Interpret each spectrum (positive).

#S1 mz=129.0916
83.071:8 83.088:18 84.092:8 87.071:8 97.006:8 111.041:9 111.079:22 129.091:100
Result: Best ion formula, uncertain: C7H13O2+. This scan alone may not settle the call. tR 2.6 min.

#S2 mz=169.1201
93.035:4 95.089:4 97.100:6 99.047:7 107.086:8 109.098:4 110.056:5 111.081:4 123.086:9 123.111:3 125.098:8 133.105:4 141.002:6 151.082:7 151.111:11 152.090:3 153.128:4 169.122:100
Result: Best ion formula, uncertain: C10H17O2+. tR 2.8 min.

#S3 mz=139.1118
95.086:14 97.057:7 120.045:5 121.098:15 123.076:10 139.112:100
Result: Ion formula C9H15O+; adduct and structure open. tR 3.2 min.

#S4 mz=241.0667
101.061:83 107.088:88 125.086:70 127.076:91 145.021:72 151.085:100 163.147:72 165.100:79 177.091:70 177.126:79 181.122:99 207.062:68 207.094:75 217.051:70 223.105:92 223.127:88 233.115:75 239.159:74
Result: Unknown. tR 3.2 min.

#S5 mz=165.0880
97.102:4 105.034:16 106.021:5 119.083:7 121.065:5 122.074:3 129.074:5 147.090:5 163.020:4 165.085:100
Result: Mass differences fit CH2O2 to 119.083. Low-mass fragments fit 97.102 C7H13+. tR 3.4 min.

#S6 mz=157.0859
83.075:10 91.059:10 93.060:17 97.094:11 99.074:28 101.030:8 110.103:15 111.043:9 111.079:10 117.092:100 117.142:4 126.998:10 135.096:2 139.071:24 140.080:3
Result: Best ion formula, uncertain: C8H13O3+. This scan alone may not settle the call. tR 3.4 min.

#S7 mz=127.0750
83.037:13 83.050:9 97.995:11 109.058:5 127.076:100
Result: Best ion formula, uncertain: C7H11O2+. Possibly formed in the source. tR 3.5 min.

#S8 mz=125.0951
83.049:9[C5H7O+ (C3H6 lost)] 83.085:6[C6H11+ (C2H2O lost)] 84.942:6 84.963:7 97.101:4[C7H13+ (CO lost)] 107.087:27[C8H11+ (H2O lost)] 108.086:5 125.095:100[precursor]
Result: Ion formula C8H13O+; adduct and structure open. This scan alone may not settle the call. Confidence 0.96. tR 3.8 min.

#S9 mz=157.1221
81.072:12 88.082:10 95.076:8 95.087:8[C7H11+ (C2H6O2 lost)] 97.063:13[C6H9O+ (C3H8O lost)] 98.101:5 105.110:3 111.079:3[C7H11O+ (C2H6O lost)] 117.077:9 117.091:17[C6H13O2+ (C3H4 lost)] 121.102:7[C9H13+ (2 H2O lost)] 139.113:20[C9H15O+ (H2O lost)] 141.099:7 157.121:100[precursor]
Result: Tentatively -Nonanolactone, CCCCCC1CCC(=O)O1 or a related isomer (C9H16O2, [M+H]+). Confidence 0.61. tR 3.8 min.
Ranked candidates for C9H16O2 [M+H]+: Delta-nonalactone, CCCCC1CCCC(=O)O1, p=0.29; -Nonanolactone, CCCCCC1CCC(=O)O1, p=0.11; 5-methyl-6-propyloxan-2-one, CCCC1OC(=O)CCC1C, p=0.04; none of these, p=0.56

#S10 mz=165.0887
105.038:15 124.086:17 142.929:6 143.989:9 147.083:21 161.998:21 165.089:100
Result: Best ion formula, uncertain: C8H14NaO2+. Another ion of the same compound would help confirm this. tR 3.9 min.

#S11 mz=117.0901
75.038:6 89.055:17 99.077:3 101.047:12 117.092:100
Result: Best ion formula, uncertain: C6H13O2+. tR 4.1 min.

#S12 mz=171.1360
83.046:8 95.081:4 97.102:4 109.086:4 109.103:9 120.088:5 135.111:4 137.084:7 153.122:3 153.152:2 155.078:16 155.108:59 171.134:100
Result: Ranked ion formulas (unconfirmed): C10H19O2+ (29% of fragment height). Low-mass fragments fit 97.102 C7H13+. tR 4.3 min.

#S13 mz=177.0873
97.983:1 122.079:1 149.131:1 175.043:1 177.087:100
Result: Ion formula C9H14NaO2+; adduct and structure open. Another ion of the same compound would help confirm this. tR 4.3 min.

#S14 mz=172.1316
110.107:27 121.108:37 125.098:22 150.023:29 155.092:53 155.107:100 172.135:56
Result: Ion formula C9H18NO2+; adduct and structure open. This scan alone may not settle the call. tR 4.3 min.

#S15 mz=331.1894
100.084:4 105.036:10 141.128:5[C9H17O+ (C9H11NaO3 lost)] 149.059:72 150.065:9 171.104:5 177.054:16[C10H9O3+ (C8H19NaO lost)] 177.087:100[C9H14NaO2+ (C9H14O2 lost)] 178.086:11 179.101:6 194.090:5 195.053:5 195.084:10 195.096:11 275.209:5 277.220:6 279.062:5 315.117:9
Result: Best ion formula, uncertain: C18H28NaO4+. Another ion of the same compound would help confirm this. Confidence 0.81. tR 4.3 min.

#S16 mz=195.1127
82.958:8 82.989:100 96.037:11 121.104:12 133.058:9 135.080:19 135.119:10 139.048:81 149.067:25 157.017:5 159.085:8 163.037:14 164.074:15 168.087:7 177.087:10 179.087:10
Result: Best ion formula, uncertain: C8H20O3P+. This scan alone may not settle the call. tR 4.5 min.

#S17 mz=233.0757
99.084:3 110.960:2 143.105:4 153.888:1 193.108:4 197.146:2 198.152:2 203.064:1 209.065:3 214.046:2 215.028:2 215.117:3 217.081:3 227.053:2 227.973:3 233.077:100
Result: Best ion formula, uncertain: C11H14NaO4+. Another ion of the same compound would help confirm this. tR 4.5 min.

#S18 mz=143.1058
83.086:3[C6H11+ (C2H4O2 lost)] 85.065:3[C5H9O+ (C3H6O lost)] 90.943:4 97.050:2 97.067:3 97.096:5 107.081:2 108.092:6 122.023:3 125.039:3 125.096:31[C8H13O+ (H2O lost)] 126.096:3 143.107:100[precursor]
Result: Ion C8H15O2+, likely [M+H]+ of C8H14O2; structure open. This scan alone may not settle the call. Confidence 0.73. tR 4.7 min.

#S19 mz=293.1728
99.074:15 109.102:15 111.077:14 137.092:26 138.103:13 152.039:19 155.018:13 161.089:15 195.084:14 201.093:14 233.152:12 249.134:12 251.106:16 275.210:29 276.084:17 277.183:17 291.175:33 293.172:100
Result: Mass differences fit C2H4O2 to 233.152. Low-mass fragments fit 109.102 C8H13+. tR 4.8 min.

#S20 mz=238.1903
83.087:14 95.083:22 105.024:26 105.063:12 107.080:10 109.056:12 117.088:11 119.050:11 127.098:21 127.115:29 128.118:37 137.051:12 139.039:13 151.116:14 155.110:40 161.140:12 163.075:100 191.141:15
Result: Low-mass fragments fit 83.087 C6H11+. tR 4.9 min.

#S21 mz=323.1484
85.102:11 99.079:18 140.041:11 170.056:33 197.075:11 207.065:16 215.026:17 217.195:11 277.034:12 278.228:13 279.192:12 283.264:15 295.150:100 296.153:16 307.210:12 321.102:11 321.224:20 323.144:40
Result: Ranked ion formulas (unconfirmed): C17H23O6+ (38% of fragment height). Low-mass fragments fit 85.102 C6H13+. tR 4.9 min.

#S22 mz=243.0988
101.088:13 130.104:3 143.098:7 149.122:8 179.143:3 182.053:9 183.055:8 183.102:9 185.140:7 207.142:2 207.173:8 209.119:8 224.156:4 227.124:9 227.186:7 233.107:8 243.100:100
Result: Ion formula C13H16NaO3+; adduct and structure open. Another ion of the same compound would help confirm this. tR 5.2 min.

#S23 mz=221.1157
105.035:48[C7H5O+ (C6H12O2 lost)] 106.042:24 149.030:7 163.013:6 163.076:100[C10H11O2+ (C3H6O lost)] 163.115:10 164.079:4 175.162:6 177.042:10 177.160:8 181.084:5 197.000:7 215.021:7
Result: Ion formula C13H17O3+; adduct and structure open. This scan alone may not settle the call. Confidence 0.97. tR 5.2 min.

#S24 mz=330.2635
95.087:8[C7H11+] 109.103:9[C8H13+] 121.098:8 139.115:15 141.130:8 149.061:54[C9H9O2+ (C9H27NO2 lost)] 161.135:16 173.119:49 185.135:10 189.112:16[C9H17O4+ (C9H19N lost)] 193.123:8 211.134:25 247.088:10 277.214:84[C18H29O2+ (2 H2O + NH3 lost)] 278.219:10 295.167:12 295.226:100[C18H31O3+ (H2O + NH3 lost)] 296.230:34
Result: Best ion formula, uncertain: C18H36NO4+. Confidence 0.84. tR 5.2 min.

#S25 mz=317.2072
85.102:2[C6H13+] 96.081:3 97.068:2 105.025:5 149.059:38[C9H9O2+ (C9H21NaO lost)] 150.065:5 151.058:2 151.075:3[C9H11O2+ (C9H19NaO lost)] 175.142:2 184.020:2 269.194:2 279.233:2 299.193:2 300.219:3 315.041:3 315.204:2 315.258:5 317.205:100[precursor]
Result: Ion C18H30NaO3+, likely [M+Na]+ of C18H30O3; structure open. Another ion of the same compound would help confirm this. Confidence 0.83. tR 6.1 min.

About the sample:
Source given for the study: environmental samples
Instrument: maXis
Sample metadata: setting: semi-arid steppe facility; method: reverse phase C18, positive ESI, maXis II; material: soil swab near human cadaver; treatment: cadaver decomposition
Title: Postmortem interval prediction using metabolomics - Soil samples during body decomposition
